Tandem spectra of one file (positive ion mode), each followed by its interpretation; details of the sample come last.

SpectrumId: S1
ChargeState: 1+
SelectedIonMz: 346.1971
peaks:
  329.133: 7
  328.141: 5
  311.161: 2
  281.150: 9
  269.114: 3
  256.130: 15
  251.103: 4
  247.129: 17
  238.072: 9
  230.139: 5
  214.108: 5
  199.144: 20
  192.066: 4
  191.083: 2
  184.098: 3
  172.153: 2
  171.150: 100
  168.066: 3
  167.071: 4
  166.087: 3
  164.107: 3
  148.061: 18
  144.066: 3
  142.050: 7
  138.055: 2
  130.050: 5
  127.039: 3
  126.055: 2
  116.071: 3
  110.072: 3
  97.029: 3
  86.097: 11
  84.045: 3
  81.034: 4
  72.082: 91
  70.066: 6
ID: [M+H]+ of C15H27N3O6; a weak lead is Val-Val-Glu, CC(C)C(N)C(=O)NC(C(=O)NC(CCC(=O)O)C(=O)O)C(C)C or something close to it. Observed at 5.3 min.
Peak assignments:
- 281.150 C14H21N2O4+ loss of CH7NO2
- 256.130 C11H18N3O4+ loss of C4H10O2
- 251.103 C12H15N2O4+ loss of C3H13NO2
- 247.129 C10H19N2O5+ loss of C5H9NO
- 230.139 C11H20NO4+ loss of C4H8N2O2
- 214.108 C10H16NO4+ loss of C5H12N2O2
- 199.144 C10H19N2O2+ loss of C5H9NO4
- 171.150 C9H19N2O+ loss of C6H9NO5
- 167.071 C9H11O3+ loss of C6H17N3O3
- 148.061 C5H10NO4+ loss of C10H18N2O2
- 142.050 C6H8NO3+
- 130.050 C5H8NO3+
- 86.097 C5H12N+
- 81.034 C5H5O+
- 72.082 C4H10N+
- 70.066 C4H8N+
Chance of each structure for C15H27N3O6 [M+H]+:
- Val-Val-Glu, CC(C)C(N)C(=O)NC(C(=O)NC(CCC(=O)O)C(=O)O)C(C)C (0.23)
- none of these (0.77)

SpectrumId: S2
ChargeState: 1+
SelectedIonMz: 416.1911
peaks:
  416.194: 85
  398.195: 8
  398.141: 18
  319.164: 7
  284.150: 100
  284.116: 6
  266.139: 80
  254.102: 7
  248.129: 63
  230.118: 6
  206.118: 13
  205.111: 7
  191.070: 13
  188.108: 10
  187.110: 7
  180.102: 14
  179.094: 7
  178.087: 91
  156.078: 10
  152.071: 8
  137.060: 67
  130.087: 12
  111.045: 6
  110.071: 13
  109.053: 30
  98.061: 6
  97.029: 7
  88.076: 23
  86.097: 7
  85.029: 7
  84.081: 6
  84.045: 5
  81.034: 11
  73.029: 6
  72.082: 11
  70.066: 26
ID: Likely formula C19H29NO9 ([M+H]+, ion C19H30NO9+). Observed at 5.3 min.
Peak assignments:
- 416.194 precursor
- 284.150 C14H22NO5+ loss of C5H8O4
- 266.139 C14H20NO4+ loss of C5H10O5
- 248.129 C14H18NO3+ loss of C5H12O6
- 206.118 C12H16NO2+
- 191.070 C11H11O3+
- 188.108 C12H14NO+
- 180.102 C10H14NO2+
- 178.087 C10H12NO2+
- 152.071 C8H10NO2+
- 137.060 C8H9O2+
- 130.087 C6H12NO2+
- 111.045 C6H7O2+
- 109.053 C6H7NO+•
- 98.061 C5H8NO+
- 97.029 C5H5O2+
- 88.076 C4H10NO+
- 86.097 C5H12N+
- 85.029 C4H5O2+
- 84.081 C5H10N+
- 84.045 C4H6NO+
- 81.034 C5H5O+
- 73.029 C3H5O2+
- 72.082 C4H10N+
- 70.066 C4H8N+

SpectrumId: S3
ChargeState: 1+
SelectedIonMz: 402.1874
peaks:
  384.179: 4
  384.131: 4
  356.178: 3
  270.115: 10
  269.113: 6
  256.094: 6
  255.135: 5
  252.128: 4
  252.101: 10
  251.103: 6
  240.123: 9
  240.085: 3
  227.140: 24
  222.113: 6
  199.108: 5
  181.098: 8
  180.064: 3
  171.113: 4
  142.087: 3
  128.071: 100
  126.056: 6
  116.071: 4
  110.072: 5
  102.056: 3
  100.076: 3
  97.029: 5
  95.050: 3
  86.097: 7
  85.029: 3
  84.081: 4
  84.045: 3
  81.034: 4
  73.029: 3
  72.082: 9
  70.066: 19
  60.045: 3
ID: Tentative composition C17H28N3O8+. This ion alone may not settle the call. Observed at 5.3 min.
Peak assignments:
- 256.094 C10H14N3O5+ loss of C7H14O3
- 255.135 C12H19N2O4+ loss of C5H9NO4
- 251.103 C12H15N2O4+ loss of C5H13NO4
- 240.123 C12H18NO4+ loss of C5H10N2O4
- 227.140 C11H19N2O3+ loss of C6H9NO5
- 222.113 C12H16NO3+ loss of C5H12N2O5
- 199.108 C9H15N2O3+
- 181.098 C9H13N2O2+
- 171.113 C8H15N2O2+
- 128.071 C6H10NO2+
- 126.056 C6H8NO2+
- 116.071 C5H10NO2+
- 110.072 C5H8N3+
- 97.029 C5H5O2+
- 86.097 C5H12N+
- 84.081 C5H10N+
- 72.082 C4H10N+
- 70.066 C4H8N+

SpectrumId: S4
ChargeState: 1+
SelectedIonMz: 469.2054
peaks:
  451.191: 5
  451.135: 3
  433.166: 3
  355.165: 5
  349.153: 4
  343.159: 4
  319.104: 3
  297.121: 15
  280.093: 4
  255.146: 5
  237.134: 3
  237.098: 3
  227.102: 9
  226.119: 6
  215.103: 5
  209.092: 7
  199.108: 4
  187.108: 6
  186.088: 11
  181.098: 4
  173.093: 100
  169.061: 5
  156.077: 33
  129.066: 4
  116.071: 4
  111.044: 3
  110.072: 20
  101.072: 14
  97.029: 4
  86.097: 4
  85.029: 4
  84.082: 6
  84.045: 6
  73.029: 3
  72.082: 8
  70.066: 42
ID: By mass alone: 173.093 C7H13N2O3+, 156.077 C6H10N3O2+, 110.072 C5H8N3+, 101.072 C4H9N2O+, 84.082 C5H10N+, 84.045 C4H6NO+, 70.066 C4H8N+. No formula scored well. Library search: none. Observed at 5.3 min.

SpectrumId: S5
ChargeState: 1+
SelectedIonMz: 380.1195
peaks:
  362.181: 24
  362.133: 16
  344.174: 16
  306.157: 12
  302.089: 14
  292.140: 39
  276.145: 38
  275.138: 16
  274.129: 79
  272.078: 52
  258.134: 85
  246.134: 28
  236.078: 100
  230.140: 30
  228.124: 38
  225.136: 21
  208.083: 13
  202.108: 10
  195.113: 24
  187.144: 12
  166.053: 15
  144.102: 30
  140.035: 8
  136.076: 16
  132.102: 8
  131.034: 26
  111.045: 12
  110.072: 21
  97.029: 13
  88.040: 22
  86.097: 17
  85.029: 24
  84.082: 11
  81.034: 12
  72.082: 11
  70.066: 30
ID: By mass alone: 144.102 C7H14NO2+, 140.035 C6H6NO3+, 136.076 C8H10NO+, 132.102 C6H14NO2+, 131.034 C5H7O4+, 111.045 C6H7O2+, 110.072 C5H8N3+, 97.029 C5H5O2+, 88.040 C3H6NO2+, 86.097 C5H12N+, 85.029 C4H5O2+, 81.034 C5H5O+, 72.082 C4H10N+, 70.066 C4H8N+. Formula candidates: C14H22NO11+ (80% of fragment height); C15H26NO6S2+ (75% of fragment height). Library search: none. Observed at 5.3 min.

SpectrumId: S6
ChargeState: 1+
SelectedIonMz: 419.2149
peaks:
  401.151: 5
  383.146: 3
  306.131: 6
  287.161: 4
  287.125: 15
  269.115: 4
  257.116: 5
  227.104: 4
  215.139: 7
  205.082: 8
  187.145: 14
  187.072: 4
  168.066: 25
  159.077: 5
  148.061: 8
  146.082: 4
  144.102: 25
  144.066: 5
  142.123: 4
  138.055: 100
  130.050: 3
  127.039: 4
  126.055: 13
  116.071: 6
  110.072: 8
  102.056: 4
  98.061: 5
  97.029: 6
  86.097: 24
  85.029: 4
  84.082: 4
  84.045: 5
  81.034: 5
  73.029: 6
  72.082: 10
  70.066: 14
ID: By mass alone: 168.066 C8H10NO3+, 159.077 C6H11N2O3+, 148.061 C5H10NO4+, 144.102 C7H14NO2+, 138.055 C7H8NO2+, 126.055 C6H8NO2+, 116.071 C5H10NO2+, 110.072 C5H8N3+, 98.061 C5H8NO+, 97.029 C5H5O2+, 86.097 C5H12N+, 73.029 C3H5O2+, 72.082 C4H10N+, 70.066 C4H8N+. No formula scored well. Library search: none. Observed at 5.3 min.

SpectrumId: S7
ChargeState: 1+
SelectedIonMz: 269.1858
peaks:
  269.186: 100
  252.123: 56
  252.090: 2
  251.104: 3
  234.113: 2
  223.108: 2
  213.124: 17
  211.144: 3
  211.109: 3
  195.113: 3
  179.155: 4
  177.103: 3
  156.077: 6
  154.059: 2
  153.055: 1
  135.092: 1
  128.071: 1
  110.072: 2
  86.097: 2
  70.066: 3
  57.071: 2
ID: Precursor loses C4H8 to 213.124. By mass alone: 70.066 C4H8N+. No formula scored well. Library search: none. Observed at 5.3 min.

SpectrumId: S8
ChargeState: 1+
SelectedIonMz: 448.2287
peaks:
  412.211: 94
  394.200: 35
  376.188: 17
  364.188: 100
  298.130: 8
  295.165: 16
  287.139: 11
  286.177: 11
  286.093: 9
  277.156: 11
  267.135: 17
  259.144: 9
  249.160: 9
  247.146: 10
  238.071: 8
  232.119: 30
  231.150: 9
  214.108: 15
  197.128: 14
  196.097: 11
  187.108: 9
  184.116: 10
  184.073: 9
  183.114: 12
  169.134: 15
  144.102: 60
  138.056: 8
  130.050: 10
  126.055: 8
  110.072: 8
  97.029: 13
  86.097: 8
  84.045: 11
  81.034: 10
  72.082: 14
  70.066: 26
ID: Precursor loses 2 H2O to 412.211, 3 H2O to 394.200, C6H10O5 to 286.177. By mass alone: 169.134 C9H17N2O+, 144.102 C7H14NO2+, 138.056 C7H8NO2+, 130.050 C5H8NO3+, 126.055 C6H8NO2+, 110.072 C5H8N3+, 97.029 C5H5O2+, 86.097 C5H12N+, 84.045 C4H6NO+, 72.082 C4H10N+. Formula candidates: C19H34N3O9+ (79% of fragment height). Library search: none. Observed at 5.3 min.

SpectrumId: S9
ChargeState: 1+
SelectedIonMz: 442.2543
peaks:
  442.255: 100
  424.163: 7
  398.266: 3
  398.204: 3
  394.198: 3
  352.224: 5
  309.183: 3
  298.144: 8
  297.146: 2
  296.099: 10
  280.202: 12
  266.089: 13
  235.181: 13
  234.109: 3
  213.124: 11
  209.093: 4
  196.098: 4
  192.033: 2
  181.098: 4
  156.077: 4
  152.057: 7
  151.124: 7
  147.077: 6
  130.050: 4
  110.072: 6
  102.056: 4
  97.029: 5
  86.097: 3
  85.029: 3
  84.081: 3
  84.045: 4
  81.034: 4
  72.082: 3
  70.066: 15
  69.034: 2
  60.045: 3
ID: Precursor loses CO2 to 398.266, C6H10O5 to 280.202. By mass alone: 156.077 C6H10N3O2+, 151.124 C9H15N2+, 147.077 C5H11N2O3+, 110.072 C5H8N3+, 102.056 C4H8NO2+, 97.029 C5H5O2+, 86.097 C5H12N+, 85.029 C4H5O2+, 84.081 C5H10N+, 84.045 C4H6NO+, 81.034 C5H5O+, 70.066 C4H8N+, 69.034 C4H5O+. No formula scored well. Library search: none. Observed at 5.3 min.

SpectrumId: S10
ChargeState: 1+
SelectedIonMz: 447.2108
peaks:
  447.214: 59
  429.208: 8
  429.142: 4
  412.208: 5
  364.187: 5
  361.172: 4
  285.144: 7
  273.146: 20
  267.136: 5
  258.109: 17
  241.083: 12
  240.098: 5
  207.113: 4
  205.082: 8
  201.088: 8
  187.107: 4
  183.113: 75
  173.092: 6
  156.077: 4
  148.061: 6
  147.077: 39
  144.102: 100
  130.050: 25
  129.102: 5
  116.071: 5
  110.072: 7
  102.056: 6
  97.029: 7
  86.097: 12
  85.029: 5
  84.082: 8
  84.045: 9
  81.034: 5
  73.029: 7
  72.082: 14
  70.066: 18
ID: By mass alone: 173.092 C7H13N2O3+, 148.061 C5H10NO4+, 147.077 C5H11N2O3+, 144.102 C7H14NO2+, 130.050 C5H8NO3+, 116.071 C5H10NO2+, 110.072 C5H8N3+, 102.056 C4H8NO2+, 97.029 C5H5O2+, 86.097 C5H12N+, 85.029 C4H5O2+, 84.082 C5H10N+, 70.066 C4H8N+. No formula scored well. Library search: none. Observed at 5.3 min.

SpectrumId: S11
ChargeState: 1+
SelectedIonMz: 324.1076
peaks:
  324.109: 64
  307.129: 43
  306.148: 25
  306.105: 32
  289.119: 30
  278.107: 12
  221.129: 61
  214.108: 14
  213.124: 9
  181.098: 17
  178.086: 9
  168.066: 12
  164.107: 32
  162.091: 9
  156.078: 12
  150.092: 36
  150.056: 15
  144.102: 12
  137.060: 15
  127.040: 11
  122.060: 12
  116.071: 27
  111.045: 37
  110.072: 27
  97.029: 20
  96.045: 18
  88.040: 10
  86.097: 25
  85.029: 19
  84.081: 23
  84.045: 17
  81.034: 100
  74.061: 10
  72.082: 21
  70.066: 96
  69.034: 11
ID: Tentative composition C15H18NO7+. Observed at 5.3 min.
Peak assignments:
- 324.109 precursor
- 178.086 C10H12NO2+ loss of C5H6O5
- 168.066 C8H10NO3+ loss of C7H8O4
- 164.107 C10H14NO+ loss of C5H4O6
- 162.091 C10H12NO+ loss of C5H6O6
- 150.092 C9H12NO+ loss of C6H6O6
- 150.056 C8H8NO2+ loss of C7H10O5
- 144.102 C7H14NO2+ loss of C8H4O5
- 137.060 C8H9O2+ loss of C7H9NO5
- 127.040 C6H7O3+ loss of C9H11NO4
- 122.060 C7H8NO+
- 116.071 C5H10NO2+
- 111.045 C6H7O2+
- 97.029 C5H5O2+
- 96.045 C5H6NO+
- 88.040 C3H6NO2+
- 86.097 C5H12N+
- 85.029 C4H5O2+
- 84.081 C5H10N+
- 84.045 C4H6NO+
- 81.034 C5H5O+
- 74.061 C3H8NO+
- 72.082 C4H10N+
- 70.066 C4H8N+
- 69.034 C4H5O+

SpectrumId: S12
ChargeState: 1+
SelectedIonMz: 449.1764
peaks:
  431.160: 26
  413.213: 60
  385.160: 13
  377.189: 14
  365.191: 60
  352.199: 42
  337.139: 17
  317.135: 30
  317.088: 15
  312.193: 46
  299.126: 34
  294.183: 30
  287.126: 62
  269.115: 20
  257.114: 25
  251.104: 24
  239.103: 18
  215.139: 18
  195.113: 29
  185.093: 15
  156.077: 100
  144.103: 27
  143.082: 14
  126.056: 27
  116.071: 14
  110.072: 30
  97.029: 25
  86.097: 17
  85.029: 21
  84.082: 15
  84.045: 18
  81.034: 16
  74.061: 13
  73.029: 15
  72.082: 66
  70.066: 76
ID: Precursor loses C5H8O4 to 317.135, C6H10O5 to 287.126, C6H12O6 to 269.115. By mass alone: 156.077 C6H10N3O2+, 144.103 C7H14NO2+, 143.082 C6H11N2O2+, 126.056 C6H8NO2+, 116.071 C5H10NO2+, 110.072 C5H8N3+, 97.029 C5H5O2+, 86.097 C5H12N+, 85.029 C4H5O2+, 84.082 C5H10N+, 81.034 C5H5O+, 74.061 C3H8NO+, 73.029 C3H5O2+. No formula scored well. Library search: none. Observed at 5.3 min.

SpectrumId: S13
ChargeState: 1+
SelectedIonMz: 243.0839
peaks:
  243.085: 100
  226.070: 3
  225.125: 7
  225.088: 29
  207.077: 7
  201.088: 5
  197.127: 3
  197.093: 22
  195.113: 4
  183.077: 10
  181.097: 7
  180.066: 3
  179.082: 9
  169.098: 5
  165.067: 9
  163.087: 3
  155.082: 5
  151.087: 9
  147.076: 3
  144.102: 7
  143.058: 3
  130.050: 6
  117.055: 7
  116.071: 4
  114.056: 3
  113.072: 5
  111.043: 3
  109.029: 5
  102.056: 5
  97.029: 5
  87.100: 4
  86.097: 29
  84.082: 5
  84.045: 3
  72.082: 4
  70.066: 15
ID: By mass alone: 169.098 C8H13N2O2+, 151.087 C8H11N2O+, 117.055 C5H9O3+, 114.056 C5H8NO2+. No formula scored well. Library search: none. Observed at 5.3 min.

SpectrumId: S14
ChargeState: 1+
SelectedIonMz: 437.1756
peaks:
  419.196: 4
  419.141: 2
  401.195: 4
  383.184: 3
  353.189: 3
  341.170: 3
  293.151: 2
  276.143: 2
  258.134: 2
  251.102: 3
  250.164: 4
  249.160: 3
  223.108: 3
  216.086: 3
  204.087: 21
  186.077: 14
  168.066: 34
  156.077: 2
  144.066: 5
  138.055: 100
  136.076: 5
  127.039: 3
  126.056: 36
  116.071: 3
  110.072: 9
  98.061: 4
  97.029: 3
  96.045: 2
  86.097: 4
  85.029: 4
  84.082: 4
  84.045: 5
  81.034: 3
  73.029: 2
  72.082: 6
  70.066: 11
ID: [M+H]+ of C17H28N2O11; a weak lead is (NAG)(anMUR)-None, CC(=O)NC1C(OC2C3COC(O3)C(N)C2OC(C)C(=O)O)OC(CO)C(O)C1O or something close to it. Observed at 5.3 min.
Peak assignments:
- 204.087 C8H14NO5+
- 186.077 C8H12NO4+
- 168.066 C8H10NO3+
- 144.066 C6H10NO3+
- 138.055 C7H8NO2+
- 136.076 C8H10NO+
- 126.056 C6H8NO2+
- 98.061 C5H8NO+
- 86.097 C5H12N+
- 84.045 C4H6NO+
- 72.082 C4H10N+
- 70.066 C4H8N+
Chance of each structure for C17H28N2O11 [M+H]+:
- (NAG)(anMUR)-None, CC(=O)NC1C(OC2C3COC(O3)C(N)C2OC(C)C(=O)O)OC(CO)C(O)C1O (0.20)
- none of these (0.80)

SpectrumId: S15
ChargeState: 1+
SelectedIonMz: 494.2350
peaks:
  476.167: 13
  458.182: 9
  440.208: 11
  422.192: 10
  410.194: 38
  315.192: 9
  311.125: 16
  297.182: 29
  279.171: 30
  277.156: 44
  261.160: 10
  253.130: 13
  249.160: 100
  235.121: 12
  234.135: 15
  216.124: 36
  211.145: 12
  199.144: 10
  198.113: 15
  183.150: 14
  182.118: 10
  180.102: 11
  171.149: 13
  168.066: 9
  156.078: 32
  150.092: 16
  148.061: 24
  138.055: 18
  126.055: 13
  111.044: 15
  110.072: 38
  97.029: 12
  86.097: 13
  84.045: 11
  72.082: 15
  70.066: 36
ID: By mass alone: 168.066 C8H10NO3+, 156.078 C6H10N3O2+, 150.092 C9H12NO+, 138.055 C7H8NO2+, 126.055 C6H8NO2+, 111.044 C6H7O2+, 110.072 C5H8N3+, 97.029 C5H5O2+, 86.097 C5H12N+, 84.045 C4H6NO+, 70.066 C4H8N+. No formula scored well. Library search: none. Observed at 5.4 min.

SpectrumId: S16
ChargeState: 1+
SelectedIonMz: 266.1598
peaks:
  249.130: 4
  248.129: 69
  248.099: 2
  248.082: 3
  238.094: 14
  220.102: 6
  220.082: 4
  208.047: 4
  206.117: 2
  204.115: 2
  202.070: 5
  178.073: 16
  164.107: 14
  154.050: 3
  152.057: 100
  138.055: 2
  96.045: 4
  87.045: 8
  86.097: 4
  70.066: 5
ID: Tentative composition C11H24NO6+. The call may need more than this one scan. Observed at 5.4 min.

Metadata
Source given for the study: cereal vinegar sediment (food)
Acquired on: Q Exactive HF-X
Sample: method: positive mode, HSS T3, Q Exactive HF-X; material: cereal vinegar sediment; extract: 80% methanol
Study: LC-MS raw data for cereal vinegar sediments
